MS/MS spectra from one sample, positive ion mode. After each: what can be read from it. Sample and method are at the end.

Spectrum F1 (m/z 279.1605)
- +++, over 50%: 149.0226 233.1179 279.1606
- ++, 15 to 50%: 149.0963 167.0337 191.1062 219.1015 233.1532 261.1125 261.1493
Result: Neutral losses: H2O to 261.1493, C2H6O to 233.1179. Formula: undetermined. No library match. RT = 15 s

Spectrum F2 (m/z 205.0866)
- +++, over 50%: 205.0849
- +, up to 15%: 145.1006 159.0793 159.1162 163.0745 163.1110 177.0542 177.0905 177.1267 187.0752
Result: Neutral losses: H2O to 187.0752, CO to 177.0905, C2H4 to 177.0542. Ion formula probably C12H13O3+. A better scan would help confirm this. RT = 26 s

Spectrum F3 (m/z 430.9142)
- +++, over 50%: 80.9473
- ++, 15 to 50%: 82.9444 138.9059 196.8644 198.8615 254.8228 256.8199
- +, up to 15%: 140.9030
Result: Likely inorganic or metal-containing ion. RT = 35 s

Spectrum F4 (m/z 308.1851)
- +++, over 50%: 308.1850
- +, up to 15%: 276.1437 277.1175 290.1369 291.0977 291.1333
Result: Ion formula probably C17H26NO4+. A better scan would help confirm this. RT = 38 s

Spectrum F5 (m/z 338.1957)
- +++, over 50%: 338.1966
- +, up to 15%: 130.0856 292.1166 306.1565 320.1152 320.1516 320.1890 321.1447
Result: Ion formula probably C18H28NO5+. This ion alone may not settle the call. RT = 40 s

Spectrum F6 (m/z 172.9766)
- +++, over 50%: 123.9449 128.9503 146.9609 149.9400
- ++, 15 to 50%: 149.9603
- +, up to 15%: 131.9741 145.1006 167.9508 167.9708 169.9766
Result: Likely inorganic or metal-containing ion. RT = 48 s

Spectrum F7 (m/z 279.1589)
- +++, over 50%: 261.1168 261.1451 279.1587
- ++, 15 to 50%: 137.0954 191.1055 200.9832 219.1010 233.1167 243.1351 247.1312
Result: Neutral losses: CH4O to 247.1312, C2H6O to 233.1167. The ion is C16H23O4+. RT = 50 s

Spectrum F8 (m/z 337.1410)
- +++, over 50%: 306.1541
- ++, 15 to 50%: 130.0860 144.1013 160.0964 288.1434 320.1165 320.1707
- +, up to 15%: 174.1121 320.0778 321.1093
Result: Low-mass fragments fit 174.1121 C8H16NO3+, 160.0964 C7H14NO3+, 144.1013 C7H14NO2+, 130.0860 C6H12NO2+. Formula: undetermined. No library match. RT = 55 s

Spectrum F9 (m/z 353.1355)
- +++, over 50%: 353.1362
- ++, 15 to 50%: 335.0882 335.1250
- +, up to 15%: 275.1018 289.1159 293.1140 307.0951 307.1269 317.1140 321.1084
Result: Neutral losses: H2O to 335.1250, CH4O to 321.1084, 2 H2O to 317.1140, C2H4O2 to 293.1140. Formula: undetermined. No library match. RT = 58 s

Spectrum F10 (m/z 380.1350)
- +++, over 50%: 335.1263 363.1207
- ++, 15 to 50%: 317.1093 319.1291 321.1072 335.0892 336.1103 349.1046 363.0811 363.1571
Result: Likely metal adduct ion. RT = 59 s

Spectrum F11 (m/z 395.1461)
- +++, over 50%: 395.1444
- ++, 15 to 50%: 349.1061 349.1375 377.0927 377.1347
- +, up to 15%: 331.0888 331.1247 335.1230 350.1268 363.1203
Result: Likely metal adduct ion. RT = 62 s

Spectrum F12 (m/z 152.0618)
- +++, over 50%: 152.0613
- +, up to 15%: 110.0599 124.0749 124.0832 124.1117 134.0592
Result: Formula: undetermined. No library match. RT = 68 s

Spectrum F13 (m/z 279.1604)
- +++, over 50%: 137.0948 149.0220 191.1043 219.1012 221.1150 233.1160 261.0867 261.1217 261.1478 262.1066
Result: Formula: undetermined. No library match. RT = 72 s

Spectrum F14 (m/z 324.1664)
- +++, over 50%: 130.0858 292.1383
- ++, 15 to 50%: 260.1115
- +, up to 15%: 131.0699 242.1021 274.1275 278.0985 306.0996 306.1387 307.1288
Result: Low-mass fragments fit 131.0699 C6H11O3+, 130.0858 C6H12NO2+. Formula: undetermined. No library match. RT = 76 s

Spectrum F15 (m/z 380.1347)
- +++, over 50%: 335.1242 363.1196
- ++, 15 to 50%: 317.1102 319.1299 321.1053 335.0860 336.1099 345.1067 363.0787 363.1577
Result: Likely metal adduct ion. RT = 80 s

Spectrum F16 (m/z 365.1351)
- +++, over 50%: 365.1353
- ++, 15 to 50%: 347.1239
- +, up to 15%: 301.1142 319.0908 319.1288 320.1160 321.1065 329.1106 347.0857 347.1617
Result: Neutral losses: H2O to 347.1239, CH2O2 to 319.1288. Ion formula probably C20H22NaO5+. This ion alone may not settle the call. RT = 80 s

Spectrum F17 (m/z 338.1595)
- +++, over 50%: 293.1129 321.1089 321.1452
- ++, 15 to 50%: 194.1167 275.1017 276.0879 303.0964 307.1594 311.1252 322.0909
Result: Likely metal adduct ion. RT = 82 s

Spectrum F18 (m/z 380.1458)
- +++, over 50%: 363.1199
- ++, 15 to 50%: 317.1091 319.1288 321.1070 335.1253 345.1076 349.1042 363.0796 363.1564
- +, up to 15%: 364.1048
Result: Neutral losses: H2O + NH3 to 345.1076. Ranked ion formulas (unconfirmed): C20H23NNaO5+, score 0.38. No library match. RT = 83 s

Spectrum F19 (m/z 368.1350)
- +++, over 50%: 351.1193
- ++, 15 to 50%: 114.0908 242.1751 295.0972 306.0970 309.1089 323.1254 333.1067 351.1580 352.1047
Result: Likely metal adduct ion. RT = 85 s

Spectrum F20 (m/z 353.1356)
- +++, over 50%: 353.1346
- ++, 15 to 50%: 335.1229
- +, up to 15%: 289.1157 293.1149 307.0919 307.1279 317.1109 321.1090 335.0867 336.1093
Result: Neutral losses: CH4O to 321.1090, C2H6O to 307.0919, C2H4O2 to 293.1149. Ion formula probably C19H22NaO5+. RT = 85 s

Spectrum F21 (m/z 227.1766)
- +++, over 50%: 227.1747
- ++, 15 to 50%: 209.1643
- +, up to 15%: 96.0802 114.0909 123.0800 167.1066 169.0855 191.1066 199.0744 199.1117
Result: Low-mass fragments fit 123.0800 C8H11O+, 114.0909 C6H12NO+, 96.0802 C6H10N+. Formula: undetermined. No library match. RT = 86 s

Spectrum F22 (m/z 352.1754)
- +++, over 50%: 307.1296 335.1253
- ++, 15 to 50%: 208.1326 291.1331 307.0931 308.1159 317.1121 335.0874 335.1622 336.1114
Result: Likely metal adduct ion. A better scan would help confirm this. RT = 86 s

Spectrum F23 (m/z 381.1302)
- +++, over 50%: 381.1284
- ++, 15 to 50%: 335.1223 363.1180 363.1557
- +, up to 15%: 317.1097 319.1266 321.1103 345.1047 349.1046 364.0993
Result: Likely metal adduct ion. RT = 107 s

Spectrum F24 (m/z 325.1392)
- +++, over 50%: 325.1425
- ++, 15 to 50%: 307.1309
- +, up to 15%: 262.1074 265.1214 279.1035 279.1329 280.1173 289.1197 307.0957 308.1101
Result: Neutral losses: CH3NO to 280.1173, CH2O2 to 279.1329. Formula: undetermined. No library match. RT = 109 s

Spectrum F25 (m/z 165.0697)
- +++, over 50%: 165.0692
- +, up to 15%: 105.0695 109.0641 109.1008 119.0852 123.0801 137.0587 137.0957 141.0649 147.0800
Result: Formula: undetermined. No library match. RT = 110 s

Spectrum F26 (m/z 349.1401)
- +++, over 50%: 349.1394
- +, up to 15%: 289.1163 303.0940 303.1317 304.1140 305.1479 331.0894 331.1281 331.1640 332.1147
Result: Neutral losses: H2O to 331.1281. Formula: undetermined. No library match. RT = 115 s

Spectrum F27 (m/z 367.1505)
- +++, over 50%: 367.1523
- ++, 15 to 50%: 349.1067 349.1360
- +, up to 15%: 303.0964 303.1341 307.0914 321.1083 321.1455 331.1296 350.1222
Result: Neutral losses: NH3 to 350.1222, 2 H2O to 331.1296, CH2O2 to 321.1455, C2H6O to 321.1083. Formula: undetermined. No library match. RT = 115 s

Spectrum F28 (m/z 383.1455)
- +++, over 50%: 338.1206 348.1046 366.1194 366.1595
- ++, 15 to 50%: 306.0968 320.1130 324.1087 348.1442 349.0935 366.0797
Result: Formula: undetermined. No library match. RT = 116 s

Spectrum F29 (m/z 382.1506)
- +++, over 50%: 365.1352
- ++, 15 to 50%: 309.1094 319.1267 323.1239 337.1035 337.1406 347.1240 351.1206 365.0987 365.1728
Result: Likely metal adduct ion. RT = 117 s

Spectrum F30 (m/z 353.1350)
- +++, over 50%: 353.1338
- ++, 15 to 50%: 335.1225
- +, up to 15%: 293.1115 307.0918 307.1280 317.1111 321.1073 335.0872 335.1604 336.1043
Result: Neutral losses: H2O to 335.1225, CH4O to 321.1073, CH2O2 to 307.1280, C2H6O to 307.0918. Ranked ion formulas (unconfirmed): C16H21N2O7+, score 0.48. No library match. RT = 119 s

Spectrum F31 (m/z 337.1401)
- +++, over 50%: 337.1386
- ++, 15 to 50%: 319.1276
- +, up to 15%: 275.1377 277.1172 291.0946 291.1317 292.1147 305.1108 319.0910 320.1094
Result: Neutral losses: H2O to 319.1276. Ion formula probably C16H21N2O6+. RT = 119 s

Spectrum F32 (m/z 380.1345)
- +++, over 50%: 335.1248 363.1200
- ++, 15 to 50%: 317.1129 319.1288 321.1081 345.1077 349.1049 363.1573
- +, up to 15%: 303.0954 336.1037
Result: Likely metal adduct ion. RT = 123 s

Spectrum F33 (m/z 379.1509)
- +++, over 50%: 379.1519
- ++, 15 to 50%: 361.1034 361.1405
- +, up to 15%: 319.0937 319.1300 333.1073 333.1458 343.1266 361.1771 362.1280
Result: Neutral losses: H2O to 361.1405, CH2O2 to 333.1458, C2H6O to 333.1073, C2H4O2 to 319.1300. Formula: undetermined. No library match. RT = 124 s

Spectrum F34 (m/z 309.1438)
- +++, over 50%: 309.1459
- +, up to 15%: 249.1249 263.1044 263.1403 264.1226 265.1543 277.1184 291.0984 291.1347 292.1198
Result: Neutral losses: CO2 to 265.1543, CH3NO to 264.1226. Formula: undetermined. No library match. RT = 124 s

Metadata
Source given for the study: environmental samples
MS platform: Q Exactive
Setting: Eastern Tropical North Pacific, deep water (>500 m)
Material: deep seawater dissolved organic matter
Project: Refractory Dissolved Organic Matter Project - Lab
